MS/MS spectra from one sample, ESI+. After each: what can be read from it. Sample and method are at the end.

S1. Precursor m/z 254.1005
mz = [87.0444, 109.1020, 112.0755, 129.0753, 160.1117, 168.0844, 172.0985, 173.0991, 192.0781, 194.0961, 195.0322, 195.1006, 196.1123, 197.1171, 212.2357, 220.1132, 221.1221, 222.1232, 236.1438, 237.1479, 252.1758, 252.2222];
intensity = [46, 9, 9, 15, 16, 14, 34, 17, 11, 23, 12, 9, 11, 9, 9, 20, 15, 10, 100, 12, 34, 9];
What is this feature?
Neutral losses: H2S to 220.1132. Low-mass fragments fit 87.0444 C4H7O2+. Elutes at 7.5 min.

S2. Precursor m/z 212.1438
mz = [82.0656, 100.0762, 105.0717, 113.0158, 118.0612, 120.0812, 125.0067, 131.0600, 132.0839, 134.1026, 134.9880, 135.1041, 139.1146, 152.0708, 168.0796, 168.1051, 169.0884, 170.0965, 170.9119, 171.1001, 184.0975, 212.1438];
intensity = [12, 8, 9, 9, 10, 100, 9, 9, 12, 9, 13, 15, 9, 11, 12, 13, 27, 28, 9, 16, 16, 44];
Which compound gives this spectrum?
Likely formula C15H17N ([M+H]+, ion C15H18N+). Confidence 0.84. Elutes at 7.7 min.
Assigned peaks: 82.0656 C5H8N+; 120.0812 C8H10N+ loss of C7H8; 170.0965 C12H12N+ loss of C3H6; 212.1438 C15H18N+ (precursor)

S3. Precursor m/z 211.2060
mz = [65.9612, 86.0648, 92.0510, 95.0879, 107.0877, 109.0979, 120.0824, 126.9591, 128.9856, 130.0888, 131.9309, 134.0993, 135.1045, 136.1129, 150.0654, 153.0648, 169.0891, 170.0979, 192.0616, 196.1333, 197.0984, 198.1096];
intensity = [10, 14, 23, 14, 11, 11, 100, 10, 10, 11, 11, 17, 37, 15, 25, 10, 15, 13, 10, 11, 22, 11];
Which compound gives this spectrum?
No annotation. Elutes at 7.9 min.

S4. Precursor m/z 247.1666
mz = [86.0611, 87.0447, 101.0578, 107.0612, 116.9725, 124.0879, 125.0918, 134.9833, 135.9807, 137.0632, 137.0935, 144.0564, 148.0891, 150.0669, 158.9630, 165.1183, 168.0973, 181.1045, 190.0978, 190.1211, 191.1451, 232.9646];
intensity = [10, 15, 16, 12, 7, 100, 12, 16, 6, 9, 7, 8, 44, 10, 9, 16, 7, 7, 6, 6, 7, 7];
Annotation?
Ion formula probably C12H19N6+. This scan alone may not settle the call. Confidence 0.68. Elutes at 8.0 min.
Assigned peaks: 107.0612 C6H7N2+; 124.0879 C6H10N3+; 144.0564 C8H6N3+

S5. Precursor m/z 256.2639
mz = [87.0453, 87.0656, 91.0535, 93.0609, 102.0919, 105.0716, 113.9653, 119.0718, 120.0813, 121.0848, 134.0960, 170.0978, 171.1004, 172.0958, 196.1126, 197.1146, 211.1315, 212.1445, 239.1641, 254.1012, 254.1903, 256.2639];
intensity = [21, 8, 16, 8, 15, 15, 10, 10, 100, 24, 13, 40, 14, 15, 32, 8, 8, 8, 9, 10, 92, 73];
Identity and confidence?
Ion formula probably C16H34NO+. This spectrum alone may not be enough to confirm it. Elutes at 8.0 min.

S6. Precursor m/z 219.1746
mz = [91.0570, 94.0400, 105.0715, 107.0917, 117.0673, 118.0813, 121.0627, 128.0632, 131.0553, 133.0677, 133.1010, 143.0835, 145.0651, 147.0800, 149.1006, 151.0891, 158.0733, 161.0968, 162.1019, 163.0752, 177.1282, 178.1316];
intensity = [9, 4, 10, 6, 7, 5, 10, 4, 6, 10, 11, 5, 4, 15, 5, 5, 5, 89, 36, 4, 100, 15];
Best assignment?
Likely formula C15H22O ([M+H]+, ion C15H23O+). Confidence 0.84. Elutes at 8.1 min.
Assigned peaks: 133.1010 C10H13+ loss of C5H10O; 147.0800 C10H11O+ loss of C5H12; 161.0968 C11H13O+ loss of C4H10; 177.1282 C12H17O+ loss of C3H6

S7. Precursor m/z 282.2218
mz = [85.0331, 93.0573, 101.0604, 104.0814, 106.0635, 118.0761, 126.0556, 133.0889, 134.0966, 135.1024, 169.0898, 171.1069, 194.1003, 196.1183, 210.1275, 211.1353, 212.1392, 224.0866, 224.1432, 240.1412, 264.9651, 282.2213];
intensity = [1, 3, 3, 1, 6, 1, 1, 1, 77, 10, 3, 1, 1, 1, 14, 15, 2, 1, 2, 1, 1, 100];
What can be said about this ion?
[M+H]+ of C20H27N; best candidate, uncertain: N-phenyl-4-(2,4,4-trimethylpentan-2-yl)aniline, CC(C)(C)CC(C)(C)c1ccc(Nc2ccccc2)cc1. Confidence 0.55. Elutes at 8.4 min.
Assigned peaks: 134.0966 C9H12N+; 210.1275 C15H16N+ loss of C5H12; 282.2213 C20H28N+ (precursor)
Possible structures for C20H27N [M+H]+ (probability): N-phenyl-4-(2,4,4-trimethylpentan-2-yl)aniline, CC(C)(C)CC(C)(C)c1ccc(Nc2ccccc2)cc1, p=0.55; DBDPA, CC(C)(C)c1ccc(Nc2ccc(C(C)(C)C)cc2)cc1, p=0.10; 4-(2-methylheptan-2-yl)-N-phenylaniline, CCCCCC(C)(C)c1ccc(Nc2ccccc2)cc1, p=0.06; other, p=0.29

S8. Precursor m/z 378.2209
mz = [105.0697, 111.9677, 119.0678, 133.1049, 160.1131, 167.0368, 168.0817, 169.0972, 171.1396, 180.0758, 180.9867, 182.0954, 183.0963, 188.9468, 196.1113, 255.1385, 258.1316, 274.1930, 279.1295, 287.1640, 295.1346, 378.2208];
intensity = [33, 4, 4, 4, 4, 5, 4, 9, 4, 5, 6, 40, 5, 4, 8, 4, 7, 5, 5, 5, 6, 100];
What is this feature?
Tentative formulas, best first: C20H32N3O2S+ (92% of fragment height). Low-mass fragments fit 171.1396 C10H19O2+, 160.1131 C11H14N+, 105.0697 C8H9+. Elutes at 8.4 min.

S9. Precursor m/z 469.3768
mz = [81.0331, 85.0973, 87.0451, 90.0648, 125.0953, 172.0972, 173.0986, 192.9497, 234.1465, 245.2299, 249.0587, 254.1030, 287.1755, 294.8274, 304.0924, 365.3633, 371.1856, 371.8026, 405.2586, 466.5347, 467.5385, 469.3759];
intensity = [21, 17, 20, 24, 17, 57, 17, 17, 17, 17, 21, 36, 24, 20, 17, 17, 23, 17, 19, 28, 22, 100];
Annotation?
Low-mass fragments fit 87.0451 C4H7O2+. Elutes at 8.5 min.

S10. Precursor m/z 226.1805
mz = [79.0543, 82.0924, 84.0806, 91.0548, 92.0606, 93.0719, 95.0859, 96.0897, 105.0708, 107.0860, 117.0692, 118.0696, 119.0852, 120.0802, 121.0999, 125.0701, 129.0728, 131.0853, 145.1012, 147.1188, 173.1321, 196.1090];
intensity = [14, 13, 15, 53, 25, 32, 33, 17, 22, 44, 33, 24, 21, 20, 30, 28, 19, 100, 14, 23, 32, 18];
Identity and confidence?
Ion formula probably C13H24NO2+. Confidence 0.83. Elutes at 8.5 min.
Assigned peaks: 79.0543 C6H7+; 91.0548 C7H7+; 95.0859 C7H11+; 105.0708 C8H9+; 107.0860 C8H11+; 117.0692 C9H9+; 119.0852 C9H11+; 131.0853 C10H11+ loss of C3H13NO2; 145.1012 C11H13+ loss of C2H11NO2; 173.1321 C13H17+ loss of 2 H2O + NH3

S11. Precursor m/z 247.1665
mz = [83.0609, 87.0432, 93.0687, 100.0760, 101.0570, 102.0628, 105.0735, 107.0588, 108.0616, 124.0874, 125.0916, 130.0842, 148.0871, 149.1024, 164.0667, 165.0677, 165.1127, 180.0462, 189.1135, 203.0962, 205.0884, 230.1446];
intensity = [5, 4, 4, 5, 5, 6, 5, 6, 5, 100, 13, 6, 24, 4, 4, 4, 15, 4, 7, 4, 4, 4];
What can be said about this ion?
Ion formula probably C12H19N6+. This spectrum alone may not be enough to confirm it. Confidence 0.62. Elutes at 8.5 min.
Assigned peaks: 83.0609 C4H7N2+; 93.0687 C7H9+; 124.0874 C6H10N3+; 148.0871 C8H10N3+ loss of C4H9N3; 165.1127 C8H13N4+ loss of C4H6N2; 189.1135 C10H13N4+ loss of C2H6N2

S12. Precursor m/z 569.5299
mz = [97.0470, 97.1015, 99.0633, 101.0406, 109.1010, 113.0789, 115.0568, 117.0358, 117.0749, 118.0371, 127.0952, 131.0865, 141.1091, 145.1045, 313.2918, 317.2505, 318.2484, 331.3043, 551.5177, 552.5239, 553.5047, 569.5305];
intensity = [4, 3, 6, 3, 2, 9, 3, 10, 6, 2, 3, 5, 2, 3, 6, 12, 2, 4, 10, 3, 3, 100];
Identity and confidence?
Neutral losses: H2O to 551.5177. Low-mass fragments fit 131.0865 C10H11+, 109.1010 C8H13+, 97.1015 C7H13+. Elutes at 8.6 min.

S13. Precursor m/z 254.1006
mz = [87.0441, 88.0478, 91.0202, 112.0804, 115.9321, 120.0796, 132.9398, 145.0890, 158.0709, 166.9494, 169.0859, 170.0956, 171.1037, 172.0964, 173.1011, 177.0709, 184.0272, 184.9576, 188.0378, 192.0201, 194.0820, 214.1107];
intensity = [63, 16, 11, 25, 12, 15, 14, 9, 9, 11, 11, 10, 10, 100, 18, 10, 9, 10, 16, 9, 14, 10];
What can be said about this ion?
Likely formula C12H15NO5 ([M+H]+, ion C12H16NO5+). This scan alone may not settle the call. Confidence 0.72. Elutes at 8.7 min.
Assigned peaks: 87.0441 C4H7O2+; 169.0859 C9H13O3+ loss of C3H3NO2; 172.0964 C8H14NO3+ loss of C4H2O2; 194.0820 C10H12NO3+ loss of C2H4O2

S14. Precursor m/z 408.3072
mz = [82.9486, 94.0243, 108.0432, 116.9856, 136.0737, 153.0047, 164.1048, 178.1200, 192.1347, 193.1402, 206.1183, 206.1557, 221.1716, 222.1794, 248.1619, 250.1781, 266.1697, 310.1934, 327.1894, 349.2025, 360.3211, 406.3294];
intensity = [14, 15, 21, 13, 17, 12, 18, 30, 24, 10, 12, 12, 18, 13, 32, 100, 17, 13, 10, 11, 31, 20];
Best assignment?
Ion formula probably C24H42NO4+. This scan alone may not settle the call. Elutes at 8.7 min.

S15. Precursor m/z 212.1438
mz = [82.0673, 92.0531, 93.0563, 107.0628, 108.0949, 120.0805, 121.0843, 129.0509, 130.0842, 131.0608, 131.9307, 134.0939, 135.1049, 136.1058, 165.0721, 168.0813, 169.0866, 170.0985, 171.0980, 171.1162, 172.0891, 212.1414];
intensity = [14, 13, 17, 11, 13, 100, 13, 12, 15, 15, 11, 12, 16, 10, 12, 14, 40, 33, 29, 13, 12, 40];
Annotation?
Likely formula C15H17N ([M+H]+, ion C15H18N+). Some main peaks are unassigned, so the spectrum may be mixed. Elutes at 8.8 min.

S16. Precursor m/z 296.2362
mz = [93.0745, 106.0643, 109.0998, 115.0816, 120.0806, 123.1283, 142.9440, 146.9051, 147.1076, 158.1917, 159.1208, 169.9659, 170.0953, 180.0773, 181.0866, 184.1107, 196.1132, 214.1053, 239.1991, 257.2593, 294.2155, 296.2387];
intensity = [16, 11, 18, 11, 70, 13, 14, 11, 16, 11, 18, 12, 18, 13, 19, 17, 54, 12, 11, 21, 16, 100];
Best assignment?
Likely formula C21H29N ([M+H]+, ion C21H30N+). Elutes at 8.9 min.

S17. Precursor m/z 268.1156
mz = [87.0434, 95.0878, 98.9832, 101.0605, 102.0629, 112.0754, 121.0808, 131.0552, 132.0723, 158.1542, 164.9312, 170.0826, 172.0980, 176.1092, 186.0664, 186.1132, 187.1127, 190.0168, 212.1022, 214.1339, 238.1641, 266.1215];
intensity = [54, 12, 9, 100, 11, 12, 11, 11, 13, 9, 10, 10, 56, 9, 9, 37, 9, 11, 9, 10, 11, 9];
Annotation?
Tentative formulas, best first: C13H18NO5+ (53% of fragment height). Low-mass fragments fit 87.0434 C4H7O2+. Elutes at 8.9 min.

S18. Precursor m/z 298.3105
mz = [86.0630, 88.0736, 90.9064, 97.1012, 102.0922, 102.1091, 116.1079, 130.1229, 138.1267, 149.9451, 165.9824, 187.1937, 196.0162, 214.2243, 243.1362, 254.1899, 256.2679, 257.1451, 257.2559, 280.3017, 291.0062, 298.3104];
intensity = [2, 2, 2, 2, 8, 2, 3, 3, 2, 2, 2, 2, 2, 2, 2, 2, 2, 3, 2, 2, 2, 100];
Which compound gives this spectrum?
The ion is C19H40NO+. Elutes at 9.0 min.

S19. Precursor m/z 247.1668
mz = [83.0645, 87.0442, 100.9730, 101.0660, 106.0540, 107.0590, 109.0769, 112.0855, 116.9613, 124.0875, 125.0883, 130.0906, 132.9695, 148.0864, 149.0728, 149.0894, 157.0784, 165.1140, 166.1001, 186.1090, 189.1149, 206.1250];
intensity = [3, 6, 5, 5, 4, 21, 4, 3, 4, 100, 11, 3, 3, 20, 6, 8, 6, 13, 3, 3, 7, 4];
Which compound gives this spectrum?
Ion formula probably C16H23O2+. This scan alone may not settle the call. Confidence 0.87. Elutes at 9.1 min.
Assigned peaks: 87.0442 C4H7O2+

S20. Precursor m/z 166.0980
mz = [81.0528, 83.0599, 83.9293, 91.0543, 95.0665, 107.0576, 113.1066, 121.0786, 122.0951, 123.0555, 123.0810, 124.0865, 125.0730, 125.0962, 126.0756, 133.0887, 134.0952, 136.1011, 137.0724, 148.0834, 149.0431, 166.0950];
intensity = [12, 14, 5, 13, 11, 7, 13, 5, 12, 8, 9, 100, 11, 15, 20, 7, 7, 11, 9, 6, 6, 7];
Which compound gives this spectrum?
Tentative formulas, best first: C8H12N3O+ (43% of fragment height). Top candidate: [M+H]+ of C8H11N3O. Assuming C8H12N3O+: main product ions: 137.0724 C7H9N2O+, 124.0865 C6H10N3+, 123.0555 C6H7N2O+, 91.0543 C7H7+, 83.0599 C4H7N2+. Elutes at 9.1 min.

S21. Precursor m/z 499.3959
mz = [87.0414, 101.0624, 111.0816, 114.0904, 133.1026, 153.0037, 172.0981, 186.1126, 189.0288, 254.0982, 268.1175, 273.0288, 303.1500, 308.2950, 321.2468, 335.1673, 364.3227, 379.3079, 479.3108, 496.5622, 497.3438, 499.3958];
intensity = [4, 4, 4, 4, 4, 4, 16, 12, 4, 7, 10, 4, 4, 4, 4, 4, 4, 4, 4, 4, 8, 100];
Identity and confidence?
Low-mass fragments fit 133.1026 C10H13+, 111.0816 C7H11O+. Elutes at 9.2 min.

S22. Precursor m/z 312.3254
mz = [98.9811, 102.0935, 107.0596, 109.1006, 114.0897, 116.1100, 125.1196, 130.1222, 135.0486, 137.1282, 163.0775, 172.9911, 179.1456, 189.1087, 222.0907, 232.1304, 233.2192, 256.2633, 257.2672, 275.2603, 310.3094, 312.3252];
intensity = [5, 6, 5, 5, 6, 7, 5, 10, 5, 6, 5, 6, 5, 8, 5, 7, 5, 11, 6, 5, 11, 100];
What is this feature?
Ion formula probably C20H42NO+. Elutes at 9.2 min.

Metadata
Mass spectrometer: maXis
Method: C18 column, positive mode, maXis
Run type: blank
Data set: 2015 10 05 BacilliInteractions
